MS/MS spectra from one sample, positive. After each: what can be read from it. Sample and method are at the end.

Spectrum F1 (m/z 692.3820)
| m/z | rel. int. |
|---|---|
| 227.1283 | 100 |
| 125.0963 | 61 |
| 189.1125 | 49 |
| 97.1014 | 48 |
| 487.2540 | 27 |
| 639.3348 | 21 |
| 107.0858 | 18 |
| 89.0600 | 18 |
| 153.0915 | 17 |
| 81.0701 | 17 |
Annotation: Formula candidates: C40H54NO9+ (91% of fragment height). Small ions: 153.0915 C9H13O2+, 107.0858 C8H11+, 97.1014 C7H13+, 89.0600 C4H9O2+, 81.0701 C6H9+. RT 5.0 min.

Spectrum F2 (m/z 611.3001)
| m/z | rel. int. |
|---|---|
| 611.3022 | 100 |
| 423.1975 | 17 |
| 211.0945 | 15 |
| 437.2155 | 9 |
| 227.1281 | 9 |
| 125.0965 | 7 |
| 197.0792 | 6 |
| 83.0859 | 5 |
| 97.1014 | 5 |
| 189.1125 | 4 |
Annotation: Small ions: 97.1014 C7H13+, 83.0859 C6H11+. RT 5.0 min.

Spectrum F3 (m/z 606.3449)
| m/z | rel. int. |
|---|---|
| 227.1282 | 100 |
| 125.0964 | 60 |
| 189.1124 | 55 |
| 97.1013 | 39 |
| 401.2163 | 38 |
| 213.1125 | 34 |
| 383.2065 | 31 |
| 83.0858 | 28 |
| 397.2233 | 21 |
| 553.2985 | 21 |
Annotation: Small ions: 97.1013 C7H13+, 83.0858 C6H11+. RT 5.1 min.

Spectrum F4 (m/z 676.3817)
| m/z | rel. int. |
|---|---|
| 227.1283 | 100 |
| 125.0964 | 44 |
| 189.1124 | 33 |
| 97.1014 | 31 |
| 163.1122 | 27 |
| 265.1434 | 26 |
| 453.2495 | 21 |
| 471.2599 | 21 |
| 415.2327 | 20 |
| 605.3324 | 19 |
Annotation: Formula candidates: C35H54N3O10+ (100% of fragment height). Small ions: 163.1122 C11H15O+, 97.1014 C7H13+. RT 5.1 min.

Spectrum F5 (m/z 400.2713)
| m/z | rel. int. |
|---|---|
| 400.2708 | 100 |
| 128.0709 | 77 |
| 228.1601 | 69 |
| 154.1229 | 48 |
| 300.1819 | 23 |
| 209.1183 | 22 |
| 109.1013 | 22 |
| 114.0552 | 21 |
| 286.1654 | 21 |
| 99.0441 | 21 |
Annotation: Formula candidates: C21H38NO6+ (100% of fragment height). The first would be C21H37NO6 as [M+H]+. If C21H38NO6+: fragment formulas: 300.1819 C15H26NO5+, 286.1654 C14H24NO5+, 228.1601 C12H22NO3+, 209.1183 C12H17O3+, 154.1229 C9H16NO+, 128.0709 C6H10NO2+, 114.0552 C5H8NO2+, 109.1013 C8H13+, 99.0441 C5H7O2+. RT 5.1 min.

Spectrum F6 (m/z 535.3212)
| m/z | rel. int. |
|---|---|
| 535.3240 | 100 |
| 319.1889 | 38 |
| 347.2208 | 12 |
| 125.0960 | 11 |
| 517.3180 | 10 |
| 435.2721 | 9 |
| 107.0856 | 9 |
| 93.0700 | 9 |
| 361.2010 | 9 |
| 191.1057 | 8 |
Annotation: Small ions: 107.0856 C8H11+, 93.0700 C7H9+. RT 5.1 min.

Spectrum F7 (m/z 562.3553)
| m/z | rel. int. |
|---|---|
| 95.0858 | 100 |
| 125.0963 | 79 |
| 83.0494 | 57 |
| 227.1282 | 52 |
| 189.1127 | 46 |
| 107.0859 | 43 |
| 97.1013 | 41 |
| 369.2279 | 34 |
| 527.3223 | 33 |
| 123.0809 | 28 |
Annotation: Small ions: 123.0809 C8H11O+, 107.0859 C8H11+, 97.1013 C7H13+, 95.0858 C7H11+, 83.0494 C5H7O+. RT 5.1 min.

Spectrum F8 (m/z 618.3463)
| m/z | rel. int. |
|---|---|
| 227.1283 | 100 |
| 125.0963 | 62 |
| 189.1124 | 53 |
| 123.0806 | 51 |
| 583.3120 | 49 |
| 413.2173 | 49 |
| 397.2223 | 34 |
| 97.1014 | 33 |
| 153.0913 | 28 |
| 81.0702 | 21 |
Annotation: Small ions: 123.0806 C8H11O+, 97.1014 C7H13+, 81.0702 C6H9+. RT 5.1 min.

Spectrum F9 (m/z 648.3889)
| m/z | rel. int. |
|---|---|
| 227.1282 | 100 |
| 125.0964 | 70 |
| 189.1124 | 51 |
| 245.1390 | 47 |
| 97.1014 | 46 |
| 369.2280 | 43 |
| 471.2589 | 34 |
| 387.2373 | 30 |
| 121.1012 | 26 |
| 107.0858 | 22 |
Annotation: Small ions: 121.1012 C9H13+, 107.0858 C8H11+, 97.1014 C7H13+. RT 5.1 min.

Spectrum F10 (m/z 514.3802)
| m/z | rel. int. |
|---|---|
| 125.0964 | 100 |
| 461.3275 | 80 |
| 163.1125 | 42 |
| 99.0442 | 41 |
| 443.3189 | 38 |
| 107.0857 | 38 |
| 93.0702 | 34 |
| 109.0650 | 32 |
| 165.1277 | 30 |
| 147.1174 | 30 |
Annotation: Small ions: 165.1277 C11H17O+, 163.1125 C11H15O+, 147.1174 C11H15+, 109.0650 C7H9O+, 107.0857 C8H11+, 99.0442 C5H7O2+, 93.0702 C7H9+. RT 5.1 min.

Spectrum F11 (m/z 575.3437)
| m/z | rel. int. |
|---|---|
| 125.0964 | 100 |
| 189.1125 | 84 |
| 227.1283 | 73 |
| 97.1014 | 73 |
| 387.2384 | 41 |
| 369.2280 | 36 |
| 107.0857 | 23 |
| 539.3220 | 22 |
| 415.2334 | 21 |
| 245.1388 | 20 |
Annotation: Best ion formula, uncertain: C29H51O11+. RT 5.1 min.
Peaks: 97.1014 C7H13+; 107.0857 C8H11+; 189.1125 C9H17O4+; 227.1283 C12H19O4+; 245.1388 C12H21O5+; 369.2280 C20H33O6+; 387.2384 C20H35O7+ loss of C9H16O4; 415.2334 C21H35O8+ loss of C8H16O3; 539.3220 C29H47O9+ loss of 2 H2O

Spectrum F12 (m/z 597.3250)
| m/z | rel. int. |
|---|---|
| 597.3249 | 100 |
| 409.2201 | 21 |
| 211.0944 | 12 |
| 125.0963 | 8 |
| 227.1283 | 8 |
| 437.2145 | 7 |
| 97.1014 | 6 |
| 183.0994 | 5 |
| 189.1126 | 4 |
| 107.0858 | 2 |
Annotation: Best ion formula, uncertain: C29H50NaO11+. RT 5.1 min.
Peaks: 97.1014 C7H13+; 107.0858 C8H11+; 183.0994 C8H16NaO3+; 189.1126 C9H17O4+; 211.0944 C9H16NaO4+; 227.1283 C12H19O4+; 409.2201 C20H34NaO7+ loss of C9H16O4; 437.2145 C21H34NaO8+ loss of C8H16O3; 597.3249 C29H50NaO11+ precursor

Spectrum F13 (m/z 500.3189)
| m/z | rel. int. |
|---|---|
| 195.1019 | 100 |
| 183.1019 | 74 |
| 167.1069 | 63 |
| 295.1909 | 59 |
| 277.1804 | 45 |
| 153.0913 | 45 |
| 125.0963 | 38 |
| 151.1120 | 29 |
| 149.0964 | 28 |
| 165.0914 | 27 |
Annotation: Small ions: 165.0914 C10H13O2+, 153.0913 C9H13O2+, 151.1120 C10H15O+, 149.0964 C10H13O+. RT 5.1 min.

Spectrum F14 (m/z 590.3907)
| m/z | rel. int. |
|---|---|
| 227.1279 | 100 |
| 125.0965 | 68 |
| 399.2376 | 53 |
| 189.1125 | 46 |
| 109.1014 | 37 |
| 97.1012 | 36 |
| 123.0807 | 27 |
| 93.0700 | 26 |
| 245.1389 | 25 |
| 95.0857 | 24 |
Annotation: Best ion formula, uncertain: C30H56NO10+. This ion alone may not settle the call. RT 5.2 min.
Peaks: 93.0700 C7H9+; 95.0857 C7H11+; 97.1012 C7H13+; 109.1014 C8H13+; 123.0807 C8H11O+; 189.1125 C9H17O4+; 227.1279 C12H19O4+; 245.1389 C12H21O5+; 399.2376 C21H35O7+ loss of C9H21NO3

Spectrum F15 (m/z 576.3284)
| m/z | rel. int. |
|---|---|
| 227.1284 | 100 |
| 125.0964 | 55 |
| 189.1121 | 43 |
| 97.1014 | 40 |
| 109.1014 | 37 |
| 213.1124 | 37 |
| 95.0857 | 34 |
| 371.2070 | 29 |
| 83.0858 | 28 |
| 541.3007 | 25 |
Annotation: Formula candidates: C30H46N3O8+ (95% of fragment height); C26H52NNaO9P+ (95% of fragment height). If C30H46N3O8+: assigned ions: 371.2070 C19H31O7+, 227.1284 C12H19O4+, 213.1124 C11H17O4+, 189.1121 C9H17O4+, 109.1014 C8H13+, 97.1014 C7H13+, 95.0857 C7H11+, 83.0858 C6H11+. RT 5.2 min.

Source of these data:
Study organism: Homo sapiens
MS platform: Q Exactive
Study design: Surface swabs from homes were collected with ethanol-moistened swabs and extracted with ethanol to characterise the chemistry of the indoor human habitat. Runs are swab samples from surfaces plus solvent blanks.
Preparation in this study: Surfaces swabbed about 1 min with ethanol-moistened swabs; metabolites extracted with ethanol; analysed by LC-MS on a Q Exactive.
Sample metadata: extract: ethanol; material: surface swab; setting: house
Data set: Homechem LCMS data
